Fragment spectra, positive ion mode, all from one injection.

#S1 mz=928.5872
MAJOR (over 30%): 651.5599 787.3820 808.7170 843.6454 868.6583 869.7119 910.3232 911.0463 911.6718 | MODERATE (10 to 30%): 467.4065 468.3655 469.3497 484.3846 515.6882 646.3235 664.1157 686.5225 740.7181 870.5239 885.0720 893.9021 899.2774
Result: Ion formula probably C49H87NO13P+. A better scan would help confirm this. Some main peaks are unassigned, so the spectrum may be mixed. tR 49.4 min.

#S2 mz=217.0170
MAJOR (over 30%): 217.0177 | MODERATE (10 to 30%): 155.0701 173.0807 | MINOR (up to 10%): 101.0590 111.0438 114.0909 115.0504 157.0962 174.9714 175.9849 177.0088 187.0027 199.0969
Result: By mass alone: 111.0438 C6H7O2+. tR 49.4 min.

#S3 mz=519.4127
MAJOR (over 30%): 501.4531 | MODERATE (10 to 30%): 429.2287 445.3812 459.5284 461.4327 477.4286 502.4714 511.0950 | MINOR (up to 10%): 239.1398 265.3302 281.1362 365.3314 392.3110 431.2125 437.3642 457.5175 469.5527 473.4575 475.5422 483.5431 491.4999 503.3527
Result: Ion formula probably C31H55N2O4+. A better scan would help confirm this. tR 49.5 min.

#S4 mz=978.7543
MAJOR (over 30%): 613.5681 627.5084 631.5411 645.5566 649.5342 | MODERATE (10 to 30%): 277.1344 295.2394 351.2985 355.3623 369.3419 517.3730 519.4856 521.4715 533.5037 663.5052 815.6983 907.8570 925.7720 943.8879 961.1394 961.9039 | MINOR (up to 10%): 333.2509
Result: Ion formula probably C57H104NO11+. A better scan would help confirm this. tR 49.6 min.

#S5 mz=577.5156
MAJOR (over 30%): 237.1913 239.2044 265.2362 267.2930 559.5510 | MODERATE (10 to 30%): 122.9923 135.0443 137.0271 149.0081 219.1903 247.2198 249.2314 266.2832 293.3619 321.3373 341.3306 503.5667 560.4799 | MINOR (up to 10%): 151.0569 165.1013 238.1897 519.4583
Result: Ion formula C37H69O4+; adduct and structure open. A better scan would help confirm this. tR 49.7 min.

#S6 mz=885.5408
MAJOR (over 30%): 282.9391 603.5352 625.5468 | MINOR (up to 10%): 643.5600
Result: Ion formula probably C45H83NaO13P+. Some main peaks are unassigned, so the spectrum may be mixed. tR 49.7 min.

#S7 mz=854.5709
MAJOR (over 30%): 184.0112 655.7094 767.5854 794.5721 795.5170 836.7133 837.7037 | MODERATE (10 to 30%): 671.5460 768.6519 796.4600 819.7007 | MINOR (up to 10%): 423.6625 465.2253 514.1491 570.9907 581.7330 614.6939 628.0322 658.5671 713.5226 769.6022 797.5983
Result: Ion formula probably C43H85NO13P+. Another ion of the same compound would help confirm this. Some main peaks are unassigned, so the spectrum may be mixed. tR 49.7 min.

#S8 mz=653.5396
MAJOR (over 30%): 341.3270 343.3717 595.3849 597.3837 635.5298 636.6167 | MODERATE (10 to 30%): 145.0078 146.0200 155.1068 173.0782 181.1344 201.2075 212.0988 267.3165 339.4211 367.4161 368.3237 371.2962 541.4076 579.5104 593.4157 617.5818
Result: Neutral losses: H2O to 635.5298. By mass alone: 155.1068 C9H15O2+. tR 49.8 min.

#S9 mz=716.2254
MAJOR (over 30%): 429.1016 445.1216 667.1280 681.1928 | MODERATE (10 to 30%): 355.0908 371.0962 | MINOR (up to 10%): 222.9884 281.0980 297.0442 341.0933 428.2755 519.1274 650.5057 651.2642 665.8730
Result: Reads as siloxane background ion. A better scan would help confirm this. tR 49.8 min.

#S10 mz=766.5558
MAJOR (over 30%): 625.5318 [C38H74O4P+] | MODERATE (10 to 30%): 183.9795 668.6366 707.5691 708.5861 748.7312 749.6711 | MINOR (up to 10%): 311.2038 375.2972 581.4592 669.6442 705.0256 730.8652
Result: Ion C40H81NO10P+, likely [M+NH4]+ of C40H77O10P; structure open. tR 49.8 min.

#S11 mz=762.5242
MAJOR (over 30%): 184.0730 [C5H15NO4P+] | MODERATE (10 to 30%): 185.0766 577.5178 [C37H69O4+] | MINOR (up to 10%): 186.0775 621.4883
Result: Ion C40H77NO10P+, likely [M+H]+ of C40H76NO10P; structure open. tR 49.9 min.

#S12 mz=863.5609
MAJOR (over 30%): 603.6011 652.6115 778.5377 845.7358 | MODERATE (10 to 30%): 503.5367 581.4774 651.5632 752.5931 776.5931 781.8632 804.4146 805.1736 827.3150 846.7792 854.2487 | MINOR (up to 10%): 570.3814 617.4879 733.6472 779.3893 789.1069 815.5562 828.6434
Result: Ion formula probably C45H84O13P+. Another ion of the same compound would help confirm this. tR 49.9 min.

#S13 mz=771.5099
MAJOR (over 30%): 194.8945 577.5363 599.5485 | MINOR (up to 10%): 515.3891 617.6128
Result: Ion formula probably C40H77NaO10P+. Another ion of the same compound would help confirm this. tR 50.0 min.

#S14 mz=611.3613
MAJOR (over 30%): 499.2383 [C32H36O3P+] | MODERATE (10 to 30%): 443.1764 [C28H28O3P+] 555.3007 [C36H44O3P+ (loss of C4H8)]
Result: Ion formula probably C40H52O3P+. tR 50.0 min.
Candidates for C40H51O3P [M+H]+, with the chance of each: 10% CC(C)(C)c1ccc(OP(Oc2ccc(-c3ccccc3)cc2)Oc2ccc(C(C)(C)C)cc2C(C)(C)C)c(C(C)(C)C)c1 (in silico) | 90% none of these

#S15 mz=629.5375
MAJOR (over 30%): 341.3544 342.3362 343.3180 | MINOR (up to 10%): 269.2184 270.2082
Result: Ion formula probably C41H71O4+. What was isolated is the M+2 isotope of that ion. tR 50.2 min.

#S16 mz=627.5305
MAJOR (over 30%): 95.0851 [C7H11+] 341.3044 [C21H41O3+] 627.5337 [C41H71O4+ precursor] | MODERATE (10 to 30%): 91.0538 [C7H7+] 93.0695 [C7H9+] 97.1008 [C7H13+] 105.0695 [C8H9+] 109.1009 [C8H13+] 119.0853 [C9H11+] 123.1166 [C9H15+] 133.1010 [C10H13+] 203.1790 [C15H23+] | MINOR (up to 10%): 107.0852 [C8H11+] 111.1165 [C8H15+] 117.0696 [C9H9+] 121.1010 [C9H13+] 131.0853 [C10H11+] 145.1010 [C11H13+] 147.1166 [C11H15+] 267.2684 [C18H35O+] 269.2262 [C20H29+] 395.3148 [C24H43O4+]
Result: Ion formula probably C41H71O4+. tR 50.2 min.

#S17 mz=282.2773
MAJOR (over 30%): 247.2415 [C18H31+ (loss of H2O + NH3)] 265.2522 [C18H33O+ (loss of NH3)] 282.2784 [C18H36NO+ precursor] | MODERATE (10 to 30%): 97.1007 [C7H13+] 135.1166 [C10H15+] 149.1323 [C11H17+] | MINOR (up to 10%): 95.0851 [C7H11+] 100.0753 [C5H10NO+] 109.1008 [C8H13+] 111.0802 [C7H11O+] 111.1164 [C8H15+] 114.0910 [C6H12NO+] 121.1009 [C9H13+] 123.1165 [C9H15+] 125.0957 [C8H13O+] 128.1068 [C7H14NO+] 139.1116 [C9H15O+] 142.1224 [C8H16NO+] 156.1380 [C9H18NO+] 163.1479 170.1536 [C10H20NO+] 177.1633
Result: A weak lead: FA 18:1 amide, C18H35NO, [M+H]+. tR 50.3 min.

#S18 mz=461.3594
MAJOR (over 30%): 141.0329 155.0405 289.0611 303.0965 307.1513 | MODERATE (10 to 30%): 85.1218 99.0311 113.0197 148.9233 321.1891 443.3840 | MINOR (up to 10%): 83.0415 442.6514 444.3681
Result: Ion formula C29H49O4+; adduct and structure open. A better scan would help confirm this. Some main peaks are unassigned, so the spectrum may be mixed. tR 50.4 min.

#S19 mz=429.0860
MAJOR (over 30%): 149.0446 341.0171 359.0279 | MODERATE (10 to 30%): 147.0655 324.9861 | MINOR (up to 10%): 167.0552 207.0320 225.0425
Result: Reads as siloxane background ion. tR 50.5 min.

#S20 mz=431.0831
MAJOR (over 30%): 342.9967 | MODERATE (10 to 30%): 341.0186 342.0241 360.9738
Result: Formula candidates: C21H16N2NaO7+ (score 0.10, explains 82%). tR 50.6 min.

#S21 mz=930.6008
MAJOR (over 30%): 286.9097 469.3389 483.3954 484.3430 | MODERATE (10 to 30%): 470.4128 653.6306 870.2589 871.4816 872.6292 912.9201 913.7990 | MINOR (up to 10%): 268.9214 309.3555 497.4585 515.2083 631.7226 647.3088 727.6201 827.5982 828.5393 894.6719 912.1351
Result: Ion formula probably C49H89NO13P+. tR 50.6 min.

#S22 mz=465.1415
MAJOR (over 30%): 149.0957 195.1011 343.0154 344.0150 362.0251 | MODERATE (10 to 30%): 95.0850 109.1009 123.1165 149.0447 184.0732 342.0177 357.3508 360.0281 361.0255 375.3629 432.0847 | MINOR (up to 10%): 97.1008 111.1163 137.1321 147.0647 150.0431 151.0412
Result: By mass alone: 149.0957 C10H13O+, 137.1321 C10H17+, 123.1165 C9H15+, 111.1163 C8H15+, 109.1009 C8H13+, 97.1008 C7H13+, 95.0850 C7H11+. tR 50.6 min.

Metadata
Sample origin: Homo sapiens
Instrument: LTQ Orbitrap Velos
Run details: method: lipidomics, positive mode; material: Calu-3 2B4 cells; time: 7 hours; treatment: MERS-CoV expressing RFP infection
Dataset: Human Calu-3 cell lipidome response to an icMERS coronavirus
